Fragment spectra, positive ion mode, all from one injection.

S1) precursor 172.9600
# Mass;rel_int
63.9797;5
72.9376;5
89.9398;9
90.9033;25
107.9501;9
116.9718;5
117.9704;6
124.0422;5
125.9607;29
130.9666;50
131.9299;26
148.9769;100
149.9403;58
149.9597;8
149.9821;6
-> Likely inorganic or metal-containing ion. Observed at 7.0 min.

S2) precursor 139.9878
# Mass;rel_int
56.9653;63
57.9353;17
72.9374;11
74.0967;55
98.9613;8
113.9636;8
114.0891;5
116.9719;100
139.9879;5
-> Likely inorganic or metal-containing ion. Observed at 7.0 min.

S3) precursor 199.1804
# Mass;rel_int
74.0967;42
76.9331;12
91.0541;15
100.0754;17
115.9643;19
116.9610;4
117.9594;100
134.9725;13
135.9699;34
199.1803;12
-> C11H23N2O+; most likely C11H22N2O as [M+H]+. No structure assigned. Much of the strong signal is not assigned to this ion. Observed at 7.0 min.

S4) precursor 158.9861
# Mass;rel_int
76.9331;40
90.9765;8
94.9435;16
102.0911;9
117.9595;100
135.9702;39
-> Likely inorganic or metal-containing ion. Observed at 7.0 min.

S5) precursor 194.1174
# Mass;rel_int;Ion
58.0655;21;C3H8N+ loss of C8H8O2
70.9420;5;
71.9521;18;
107.0491;4;C7H7O+ loss of C4H9NO
111.9682;21;
111.9846;3;
112.9665;9;
112.9782;5;
129.9789;10;
130.9663;3;
130.9772;5;
130.9889;8;
135.0439;65;C8H7O2+ loss of C3H9N
148.9773;4;
194.1174;100;C11H16NO2+ precursor
-> C11H16NO2+; most likely C11H16NO2 as [M]+. No structure assigned. Observed at 7.1 min.
Chance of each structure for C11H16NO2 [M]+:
  0.46 (4-carboxyphenyl)methyl-trimethylazanium, C[N+](C)(C)Cc1ccc(C(=O)O)cc1
  0.54 none of these

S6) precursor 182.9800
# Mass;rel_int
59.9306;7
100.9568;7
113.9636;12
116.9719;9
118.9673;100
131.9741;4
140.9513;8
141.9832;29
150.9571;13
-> Likely inorganic or metal-containing ion. Observed at 7.1 min.

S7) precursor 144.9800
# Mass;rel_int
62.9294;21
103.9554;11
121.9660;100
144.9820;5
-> Likely inorganic or metal-containing ion. Observed at 7.1 min.

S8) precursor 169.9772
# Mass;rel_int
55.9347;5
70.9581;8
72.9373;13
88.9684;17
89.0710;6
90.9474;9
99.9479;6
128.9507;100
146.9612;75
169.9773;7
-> Likely inorganic or metal-containing ion. Observed at 7.1 min.

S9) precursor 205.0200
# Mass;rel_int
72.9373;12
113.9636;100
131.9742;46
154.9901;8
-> Likely inorganic or metal-containing ion. Observed at 7.2 min.

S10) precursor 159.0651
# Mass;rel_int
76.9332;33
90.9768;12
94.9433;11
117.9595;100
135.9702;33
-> Likely inorganic or metal-containing ion. Observed at 7.2 min.

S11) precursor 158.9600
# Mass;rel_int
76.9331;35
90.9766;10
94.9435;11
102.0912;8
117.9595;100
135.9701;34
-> Likely inorganic or metal-containing ion. Observed at 7.3 min.

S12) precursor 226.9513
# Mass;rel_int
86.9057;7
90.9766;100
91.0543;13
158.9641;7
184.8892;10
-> Likely inorganic or metal-containing ion. Observed at 7.4 min.

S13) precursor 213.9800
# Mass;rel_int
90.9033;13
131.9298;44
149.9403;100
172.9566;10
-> Likely inorganic or metal-containing ion. Observed at 7.4 min.

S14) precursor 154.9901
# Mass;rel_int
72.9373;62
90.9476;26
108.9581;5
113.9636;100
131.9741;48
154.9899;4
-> Likely inorganic or metal-containing ion. Observed at 7.4 min.

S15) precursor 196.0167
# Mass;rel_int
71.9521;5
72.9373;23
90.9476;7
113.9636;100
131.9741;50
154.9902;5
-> Likely inorganic or metal-containing ion. Observed at 7.4 min.

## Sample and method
Acquired on: Q Exactive
Study design: A practice dataset for characterizing human fecal extracts. Feces were resuspended in different solvents (acetonitrile or methanol) at two concentrations (5 and 50), with solvent controls, blank injections, washes and a standard mix.
Preparation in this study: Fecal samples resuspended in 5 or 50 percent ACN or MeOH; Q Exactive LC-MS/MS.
Run type: standard
Material: standard mix
Dataset: Fecal characterization test dataset
